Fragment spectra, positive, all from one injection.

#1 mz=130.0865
STRONG:
86.060 [C4H8NO+]
MEDIUM:
70.065 [C4H8N+]; 86.097 [C5H12N+]; 101.060 [C5H9O2+]; 114.055 [C5H8NO2+]; 114.091
WEAK:
58.065 [C3H8N+]; 68.050 [C4H6N+]; 69.070 [C5H9+]; 87.063
C6H12NO2+; most likely C6H11NO2 as [M+H]+. No structure assigned. Eluted at 827 s. Energy setting: 53.

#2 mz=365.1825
STRONG:
84.081 [C5H10N+]; 214.134 [C13H16N3+]; 305.161 [C15H21N4O3+]; 365.183 [C17H25N4O5+ precursor]
MEDIUM:
146.072 [C8H8N3+]; 242.129 [C14H16N3O+]; 260.139 [C14H18N3O2+]; 287.151 [C15H19N4O2+]; 306.164; 347.172 [C17H23N4O4+]
C17H25N4O5+; most likely C17H24N4O5 as [M+H]+. No structure assigned. Eluted at 828 s. Energy setting: 53.

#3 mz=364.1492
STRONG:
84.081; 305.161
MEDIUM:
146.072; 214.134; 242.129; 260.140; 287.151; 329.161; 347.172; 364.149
Tentative composition C15H23N3NaO6+. Another ion of the same compound would help confirm this. The spectrum may be mixed. Eluted at 828 s. Energy setting: 53.

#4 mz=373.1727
STRONG:
70.065 [C4H8N+]; 84.081 [C5H10N+]; 373.171 [C15H25N4O7+ precursor]
MEDIUM:
116.071 [C5H10NO2+]; 182.154 [C11H20NO+]; 210.149 [C12H20NO2+]; 240.098 [C10H14N3O4+]; 258.109 [C10H16N3O5+]; 337.212; 355.223
Tentative composition C15H25N4O7+. This spectrum alone may not be enough to confirm it. Eluted at 828 s. Energy setting: 53.
Ranked candidates for C15H24N4O7 [M+H]+: 0.12 PyroGlu-Asp-Lys, NCCCCC(NC(=O)C(CC(=O)O)NC(=O)C1CCC(=O)N1)C(=O)O | 0.88 other

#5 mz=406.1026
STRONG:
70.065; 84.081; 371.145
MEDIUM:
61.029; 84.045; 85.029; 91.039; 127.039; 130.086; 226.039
Mass differences fit C6H12O6 to 226.039. Low-mass fragments fit 130.086 C6H12NO2+, 127.039 C6H7O3+, 91.039 C3H7O3+, 85.029 C4H5O2+, 84.081 C5H10N+, 84.045 C4H6NO+, 70.065 C4H8N+, 61.029 C2H5O2+. Often a marker: 84.081 (lysine or pipecolate immonium), 84.045 (glutamate or glutamine fragment), 70.065 (proline immonium); isomers are possible. Eluted at 828 s. Energy setting: 53.

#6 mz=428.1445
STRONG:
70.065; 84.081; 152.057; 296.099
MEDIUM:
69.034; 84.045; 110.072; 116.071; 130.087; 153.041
Formula candidates: C13H26N5O9S+ 0.09. Low-mass fragments fit 130.087 C6H12NO2+, 116.071 C5H10NO2+, 110.072 C5H8N3+, 84.081 C5H10N+, 84.045 C4H6NO+, 70.065 C4H8N+, 69.034 C4H5O+. Often a marker: 84.081 (lysine or pipecolate immonium), 84.045 (glutamate or glutamine fragment), 70.065 (proline immonium); isomers are possible. The spectrum may be mixed. Eluted at 829 s. Energy setting: 53.

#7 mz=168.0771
STRONG:
95.060 [C5H7N2+]; 168.077 [C7H10N3O2+ precursor]
WEAK:
68.050 [C4H6N+]; 80.050; 81.045; 96.064; 124.087 [C6H10N3+]
Likely Spinacine, O=C(O)C1Cc2[nH]cnc2CN1 or a close isomer (C7H9N3O2, [M+H]+). Likely class: Carboxylic acids and derivatives. Eluted at 830 s. Energy setting: 53.
Ranked candidates for C7H9N3O2 [M+H]+: 0.43 Spinacine, O=C(O)C1Cc2[nH]cnc2CN1 | 0.57 other

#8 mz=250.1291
STRONG:
232.118 [C10H18NO5+]
MEDIUM:
70.065 [C4H8N+]; 81.034 [C5H5O+]; 84.081 [C5H10N+]; 87.044 [C4H7O2+]; 98.060 [C5H8NO+]; 233.122; 250.129 [C10H20NO6+ precursor]
WEAK:
111.044 [C6H7O2+]; 204.124 [C9H18NO4+]
Tentative composition C10H20NO6+. This spectrum alone may not be enough to confirm it. Eluted at 831 s. Energy setting: 53.
Ranked candidates for C10H19NO6 [M+H]+: 0.14 O=C(O)CCCCNCC1(O)OCC(O)C1O | 0.05 O=C(O)CCCCNCC(=O)C(O)C(O)CO (in silico) | 0.81 other

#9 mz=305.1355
STRONG:
84.081 [C5H10N+]; 186.077 [C8H12NO4+]; 305.135 [C12H21N2O7+ precursor]
MEDIUM:
70.065 [C4H8N+]; 164.071 [C9H10NO2+]; 192.066 [C10H10NO3+]; 252.087 [C12H14NO5+]; 269.114 [C12H17N2O5+]; 287.124 [C12H19N2O6+]; 288.107
C12H21N2O7+; most likely C12H20N2O7 as [M+H]+. No structure assigned. Eluted at 832 s. Energy setting: 53.

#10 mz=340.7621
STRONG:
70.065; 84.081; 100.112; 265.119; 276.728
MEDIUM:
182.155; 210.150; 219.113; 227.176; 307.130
Low-mass fragments fit 100.112 C6H14N+, 84.081 C5H10N+, 70.065 C4H8N+. Often a marker: 84.081 (lysine or pipecolate immonium), 70.065 (proline immonium); isomers are possible. The spectrum may be mixed. Eluted at 832 s. Energy setting: 53.

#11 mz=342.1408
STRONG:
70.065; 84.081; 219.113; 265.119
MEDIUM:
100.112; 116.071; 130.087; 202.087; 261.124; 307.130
Low-mass fragments fit 130.087 C6H12NO2+, 116.071 C5H10NO2+, 100.112 C6H14N+, 84.081 C5H10N+, 70.065 C4H8N+. Often a marker: 84.081 (lysine or pipecolate immonium), 70.065 (proline immonium); isomers are possible. The spectrum may be mixed. Eluted at 832 s. Energy setting: 53.

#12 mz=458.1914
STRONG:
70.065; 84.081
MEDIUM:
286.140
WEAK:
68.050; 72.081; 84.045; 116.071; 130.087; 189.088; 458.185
Low-mass fragments fit 130.087 C6H12NO2+, 116.071 C5H10NO2+, 84.081 C5H10N+, 84.045 C4H6NO+, 72.081 C4H10N+, 70.065 C4H8N+, 68.050 C4H6N+. Often a marker: 84.081 (lysine or pipecolate immonium), 70.065 (proline immonium); isomers are possible. Eluted at 832 s. Energy setting: 53.

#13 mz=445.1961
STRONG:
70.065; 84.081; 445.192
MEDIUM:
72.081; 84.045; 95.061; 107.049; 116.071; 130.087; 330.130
Formula candidates: C23H29N2O7+ 0.13. Low-mass fragments fit 130.087 C6H12NO2+, 116.071 C5H10NO2+, 107.049 C7H7O+, 95.061 C5H7N2+, 84.081 C5H10N+, 84.045 C4H6NO+, 72.081 C4H10N+, 70.065 C4H8N+. Often a marker: 84.081 (lysine or pipecolate immonium), 84.045 (glutamate or glutamine fragment), 70.065 (proline immonium); isomers are possible. Eluted at 833 s. Energy setting: 53.

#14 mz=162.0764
STRONG:
118.086 [C5H12NO2+]
MEDIUM:
56.050 [C3H6N+]; 70.065 [C4H8N+]; 74.060 [C3H8NO+]; 100.025; 100.076 [C5H10NO+]; 102.055 [C4H8NO2+]; 118.035; 136.051; 146.081
C6H12NO4+; most likely C6H11NO4 as [M+H]+. No structure assigned. Eluted at 834 s. Energy setting: 53.

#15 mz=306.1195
STRONG:
84.081 [C5H10N+]
MEDIUM:
130.087 [C6H12NO2+]; 289.140; 290.121
WEAK:
70.065 [C4H8N+]; 85.084; 162.092 [C10H12NO+]; 172.097 [C8H14NO3+]; 235.129; 261.145
C12H20NO8+; most likely C12H19NO8 as [M+H]+. No structure assigned. This scan alone may not settle the call. Eluted at 836 s. Energy setting: 53.

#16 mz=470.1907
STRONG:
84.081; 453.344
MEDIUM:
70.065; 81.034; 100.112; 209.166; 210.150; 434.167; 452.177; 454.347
Low-mass fragments fit 100.112 C6H14N+, 84.081 C5H10N+, 81.034 C5H5O+, 70.065 C4H8N+. Often a marker: 84.081 (lysine or pipecolate immonium), 70.065 (proline immonium); isomers are possible. Eluted at 836 s. Energy setting: 53.

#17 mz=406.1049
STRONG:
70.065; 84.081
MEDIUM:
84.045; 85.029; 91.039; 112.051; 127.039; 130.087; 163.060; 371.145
Formula candidates: C16H19F3N3O4S+ 0.79; C16H21N3NaO6S+ 0.18. Top candidate: [M+H]+ of C16H18F3N3O4S. Assuming C16H19F3N3O4S+: fragments: 130.087 C6H12NO2+, 112.051 C4H6N3O+, 91.039 C3H7O3+, 85.029 C4H5O2+, 84.081 C5H10N+, 84.045 C4H6NO+, 70.065 C4H8N+. The spectrum may be mixed. Eluted at 836 s. Energy setting: 53.

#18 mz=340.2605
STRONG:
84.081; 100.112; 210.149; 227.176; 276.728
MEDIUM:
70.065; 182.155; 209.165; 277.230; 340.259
Low-mass fragments fit 100.112 C6H14N+, 84.081 C5H10N+, 70.065 C4H8N+. Often a marker: 84.081 (lysine or pipecolate immonium), 70.065 (proline immonium); isomers are possible. Eluted at 839 s. Energy setting: 53.

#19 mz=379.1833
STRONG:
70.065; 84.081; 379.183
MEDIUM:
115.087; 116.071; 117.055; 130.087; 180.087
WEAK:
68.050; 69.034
Formula candidates: C14H27N4O8+ 0.66. Top candidate: [M+H]+ of C14H26N4O8. Assuming C14H27N4O8+: assigned ions: 180.087 C6H14NO5+, 130.087 C6H12NO2+, 117.055 C5H9O3+, 116.071 C5H10NO2+, 115.087 C5H11N2O+, 84.081 C5H10N+, 70.065 C4H8N+, 69.034 C4H5O+, 68.050 C4H6N+. Eluted at 839 s. Energy setting: 53.

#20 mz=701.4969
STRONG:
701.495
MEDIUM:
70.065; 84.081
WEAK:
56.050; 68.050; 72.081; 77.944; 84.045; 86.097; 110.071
Low-mass fragments fit 110.071 C5H8N3+, 86.097 C5H12N+, 84.081 C5H10N+, 84.045 C4H6NO+, 72.081 C4H10N+, 70.065 C4H8N+, 68.050 C4H6N+, 56.050 C3H6N+. Often a marker: 84.081 (lysine or pipecolate immonium), 84.045 (glutamate or glutamine fragment), 70.065 (proline immonium); isomers are possible. Eluted at 840 s. Energy setting: 53.

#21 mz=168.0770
STRONG:
95.061 [C5H7N2+]; 168.077 [C7H10N3O2+ precursor]
WEAK:
68.050 [C4H6N+]; 80.050; 81.045; 96.064; 124.087 [C6H10N3+]
[M+H]+ of C7H9N3O2, probably Spinacine, O=C(O)C1Cc2[nH]cnc2CN1. Likely class: Carboxylic acids and derivatives. Eluted at 840 s. Energy setting: 53.
Ranked candidates for C7H9N3O2 [M+H]+: 0.86 Spinacine, O=C(O)C1Cc2[nH]cnc2CN1 | 0.14 other

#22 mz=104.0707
STRONG:
86.060 [C4H8NO+]; 104.071 [C4H10NO2+ precursor]
MEDIUM:
57.034 [C3H5O+]; 58.065 [C3H8N+]
WEAK:
58.037; 60.045 [C2H6NO+]; 75.044 [C3H7O2+]; 87.044 [C4H7O2+]; 87.064; 92.042
[M+H]+ of C4H9NO2, probably 3-aminoisobutanoic acid, CC(CN)C(=O)O. Eluted at 841 s. Energy setting: 53.
Ranked candidates for C4H9NO2 [M+H]+: 0.79 3-aminoisobutanoic acid, CC(CN)C(=O)O | 0.21 other

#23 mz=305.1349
STRONG:
70.065 [C4H8N+]; 84.081 [C5H10N+]; 185.093 [C8H13N2O3+]; 186.077 [C8H12NO4+]; 192.066 [C10H10NO3+]; 252.087 [C12H14NO5+]; 270.097 [C12H16NO6+]; 287.124 [C12H19N2O6+]; 288.107; 305.134 [C12H21N2O7+ precursor]
C12H21N2O7+; most likely C12H20N2O7 as [M+H]+. No structure assigned. Likely class: Carboxylic acids and derivatives. Eluted at 842 s. Energy setting: 53.

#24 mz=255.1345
STRONG:
84.081 [C5H10N+]; 126.055 [C6H8NO2+]; 192.066 [C10H10NO3+]; 255.134 [C12H19N2O4+ precursor]
MEDIUM:
70.065 [C4H8N+]; 110.071; 130.087 [C6H12NO2+]; 196.073 [C10H12O4+•]
WEAK:
80.050 [C5H6N+]; 85.084
Tentative composition C12H19N2O4+. Likely class: Carboxylic acids and derivatives. Eluted at 842 s. Energy setting: 53.
Ranked candidates for C12H18N2O4 [M+H]+: 0.20 Pyridosine, Cc1cc(=O)c(O)cn1CCCCC(N)C(=O)O | 0.05 Furosine, NC(CCCCNCC(=O)c1ccco1)C(=O)O | 0.03 Cc1c(O)c(=O)ccn1CCCCC(N)C(=O)O | 0.72 other

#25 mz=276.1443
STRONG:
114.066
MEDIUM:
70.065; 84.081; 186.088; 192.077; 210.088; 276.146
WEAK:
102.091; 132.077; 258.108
Low-mass fragments fit 114.066 C4H8N3O+, 102.091 C5H12NO+, 84.081 C5H10N+, 70.065 C4H8N+. Often a marker: 84.081 (lysine or pipecolate immonium); isomers are possible. The spectrum may be mixed. Eluted at 842 s. Energy setting: 53.

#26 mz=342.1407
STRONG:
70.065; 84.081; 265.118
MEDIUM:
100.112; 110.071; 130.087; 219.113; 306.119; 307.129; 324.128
Mass differences fit 2 H2O to 306.119. Low-mass fragments fit 130.087 C6H12NO2+, 110.071 C5H8N3+, 100.112 C6H14N+, 84.081 C5H10N+, 70.065 C4H8N+. Often a marker: 110.071 (histidine immonium), 84.081 (lysine or pipecolate immonium), 70.065 (proline immonium); isomers are possible. The spectrum may be mixed. Eluted at 846 s. Energy setting: 53.

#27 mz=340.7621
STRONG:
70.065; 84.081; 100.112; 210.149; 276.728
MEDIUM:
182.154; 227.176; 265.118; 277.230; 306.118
Low-mass fragments fit 100.112 C6H14N+, 84.081 C5H10N+, 70.065 C4H8N+. Often a marker: 84.081 (lysine or pipecolate immonium), 70.065 (proline immonium); isomers are possible. The spectrum may be mixed. Eluted at 846 s. Energy setting: 53.

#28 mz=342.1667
STRONG:
70.065 [C4H8N+]; 84.081 [C5H10N+]
MEDIUM:
100.112 [C6H14N+]; 110.071 [C5H8N3+]; 130.087 [C6H12NO2+]; 219.113 [C12H15N2O2+]; 265.118 [C13H17N2O4+]; 306.119; 307.131; 342.167 [C15H24N3O6+ precursor]
Tentative composition C15H24N3O6+. The spectrum may be mixed. Eluted at 846 s. Energy setting: 53.

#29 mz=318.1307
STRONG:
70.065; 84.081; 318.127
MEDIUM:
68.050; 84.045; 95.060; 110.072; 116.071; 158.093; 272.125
Formula candidates: C12H20N3O7+ 0.81; C13H24N3O2S2+ 0.08. Top candidate: [M+H]+ of C12H19N3O7. Assuming C12H20N3O7+: peaks explained: 272.125 C11H18N3O5+, 158.093 C6H12N3O2+, 116.071 C5H10NO2+, 110.072 C5H8N3+, 95.060 C5H7N2+, 84.081 C5H10N+, 84.045 C4H6NO+, 70.065 C4H8N+, 68.050 C4H6N+. Mass differences fit CH2O2 to 272.125. Eluted at 846 s. Energy setting: 53.

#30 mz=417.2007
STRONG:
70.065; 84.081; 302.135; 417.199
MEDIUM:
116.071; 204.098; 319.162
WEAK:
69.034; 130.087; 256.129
Low-mass fragments fit 130.087 C6H12NO2+, 116.071 C5H10NO2+, 84.081 C5H10N+, 70.065 C4H8N+, 69.034 C4H5O+. Often a marker: 84.081 (lysine or pipecolate immonium), 70.065 (proline immonium); isomers are possible. Eluted at 846 s. Energy setting: 53.

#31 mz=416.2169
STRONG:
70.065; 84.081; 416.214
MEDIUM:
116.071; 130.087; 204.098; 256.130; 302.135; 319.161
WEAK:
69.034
Low-mass fragments fit 130.087 C6H12NO2+, 116.071 C5H10NO2+, 84.081 C5H10N+, 70.065 C4H8N+, 69.034 C4H5O+. Often a marker: 84.081 (lysine or pipecolate immonium), 70.065 (proline immonium); isomers are possible. Eluted at 847 s. Energy setting: 53.

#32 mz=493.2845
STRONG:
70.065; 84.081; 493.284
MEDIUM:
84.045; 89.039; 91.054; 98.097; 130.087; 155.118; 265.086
Low-mass fragments fit 155.118 C8H15N2O+, 130.087 C6H12NO2+, 98.097 C6H12N+, 91.054 C7H7+, 89.039 C7H5+, 84.081 C5H10N+, 84.045 C4H6NO+, 70.065 C4H8N+. Often a marker: 91.054 (benzyl or tropylium), 84.081 (lysine or pipecolate immonium), 84.045 (glutamate or glutamine fragment); isomers are possible. Eluted at 847 s. Energy setting: 53.

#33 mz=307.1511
STRONG:
84.081 [C5H10N+]; 272.113 [C12H18NO6+]; 289.140 [C12H21N2O6+]; 307.151 [C12H23N2O7+ precursor]
MEDIUM:
70.065 [C4H8N+]; 107.061 [C6H7N2+]; 121.076 [C7H9N2+]; 130.087 [C6H12NO2+]; 199.108 [C9H15N2O3+]; 290.120
C12H23N2O7+; most likely C12H22N2O7 as [M+H]+. No structure assigned. Eluted at 850 s. Energy setting: 53.

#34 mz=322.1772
STRONG:
70.065 [C4H8N+]; 84.081 [C5H10N+]; 322.176 [C16H24N3O4+ precursor]
MEDIUM:
60.056; 116.071 [C5H10NO2+]; 130.086 [C6H12NO2+]; 193.098 [C10H13N2O2+]; 202.072; 262.119 [C13H16N3O3+]; 277.155 [C15H21N2O3+]
Tentative composition C16H24N3O4+. This spectrum alone may not be enough to confirm it. The spectrum may be mixed. Eluted at 850 s. Energy setting: 53.

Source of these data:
Organism listed for the study: Mus musculus
MS platform: Thermo Q Exactive Orbitrap
Preparation in this study: Stool homogenized in 50% acetonitrile, extracted with cold methanol containing labelled internal standards; 10 uL injected on HILIC (ZIC-pHILIC) LC-MS, Q Exactive Orbitrap, full scan with polarity switching, 85-1275 m/z; IDEOM processing.
Sample: material: Feces; chromatography: HILIC; Merck SeQuant ZIC-pHILIC (150 x 2.1mm,5um)
Data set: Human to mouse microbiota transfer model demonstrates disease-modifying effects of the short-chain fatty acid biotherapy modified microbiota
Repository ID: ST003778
